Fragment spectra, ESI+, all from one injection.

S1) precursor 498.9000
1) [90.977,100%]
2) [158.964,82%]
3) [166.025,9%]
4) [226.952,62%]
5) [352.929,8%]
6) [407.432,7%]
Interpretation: Likely salt cluster ion: C7H3O10F6Na6+. Retention time: 490 s.

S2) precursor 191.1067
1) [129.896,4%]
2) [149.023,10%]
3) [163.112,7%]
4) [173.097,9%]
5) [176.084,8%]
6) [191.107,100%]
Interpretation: C12H15O2+; most likely C12H14O2 as [M+H]+. No structure assigned. Retention time: 493 s.
Structure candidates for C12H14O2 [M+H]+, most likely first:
  Precocene I, COc1ccc2c(c1)OC(C)(C)C=C2: 0.41
  2,2,3,5-tetramethyl-1-benzofuran-4-one, CC1=CC=C2OC(C)(C)C(C)=C2C1=O: 0.09
  CC12C=CC3(C)OCC(=C1)C3(C)C2=O: 0.05
  not listed: 0.45

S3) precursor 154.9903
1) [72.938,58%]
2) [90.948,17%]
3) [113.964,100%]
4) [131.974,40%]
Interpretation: Reads as inorganic or metal-containing ion. Retention time: 493 s.

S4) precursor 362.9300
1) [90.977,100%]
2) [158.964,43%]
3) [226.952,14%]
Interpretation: Likely salt cluster ion: C2H9O10SNa6+. Retention time: 493 s.

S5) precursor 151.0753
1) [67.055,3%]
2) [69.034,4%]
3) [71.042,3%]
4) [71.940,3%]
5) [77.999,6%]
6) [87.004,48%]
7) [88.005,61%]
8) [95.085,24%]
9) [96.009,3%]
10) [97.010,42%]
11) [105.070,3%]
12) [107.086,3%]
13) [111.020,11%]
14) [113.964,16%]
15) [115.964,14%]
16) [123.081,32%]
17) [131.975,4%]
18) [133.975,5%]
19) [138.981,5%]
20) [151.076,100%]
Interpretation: Tentative composition C9H11O2+. This spectrum alone may not be enough to confirm it. Much of the strong signal is not assigned to this ion. Retention time: 494 s.

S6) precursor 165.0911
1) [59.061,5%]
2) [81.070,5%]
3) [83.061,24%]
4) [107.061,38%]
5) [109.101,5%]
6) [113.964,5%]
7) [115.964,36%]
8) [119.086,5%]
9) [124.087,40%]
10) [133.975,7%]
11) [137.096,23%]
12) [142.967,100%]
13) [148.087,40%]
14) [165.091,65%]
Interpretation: Main product ions: 137.096 C9H13O+, 119.086 C9H11+, 109.101 C8H13+, 81.070 C6H9+. C10H13O2+; most likely C10H12O2 as [M+H]+. No structure assigned. Retention time: 494 s.

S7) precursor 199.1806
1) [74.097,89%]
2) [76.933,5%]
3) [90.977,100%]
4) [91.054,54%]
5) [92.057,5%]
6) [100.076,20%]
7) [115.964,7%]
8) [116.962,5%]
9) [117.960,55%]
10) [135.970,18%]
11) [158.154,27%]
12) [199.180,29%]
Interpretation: Fragment formulas: 158.154 C9H20NO+, 100.076 C5H10NO+, 91.054 C7H7+, 74.097 C4H12N+. Tentative composition C11H23N2O+. Class: Organic carbonic acids and derivatives. Retention time: 494 s.
Structure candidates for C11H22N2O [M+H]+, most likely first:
  3-cyclohexyl-1,1-diethylurea, CCN(CC)C(=O)NC1CCCCC1: 0.49
  not listed: 0.51

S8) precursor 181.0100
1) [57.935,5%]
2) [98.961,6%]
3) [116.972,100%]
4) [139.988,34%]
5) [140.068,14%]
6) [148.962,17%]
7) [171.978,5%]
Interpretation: Reads as inorganic or metal-containing ion. Retention time: 495 s.

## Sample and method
Organism or sample type: Rattus norvegicus
MS platform: Q Exactive
Study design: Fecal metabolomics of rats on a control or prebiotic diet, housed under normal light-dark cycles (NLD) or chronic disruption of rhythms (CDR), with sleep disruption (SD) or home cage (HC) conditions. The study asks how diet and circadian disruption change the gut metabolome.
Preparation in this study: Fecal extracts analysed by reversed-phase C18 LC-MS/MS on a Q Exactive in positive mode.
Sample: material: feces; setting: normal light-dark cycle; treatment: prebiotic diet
Data set: ONR Primary - Rat - fecal
Tags: ONR, Stool, metabolomics, sleep, GNPS
Accession: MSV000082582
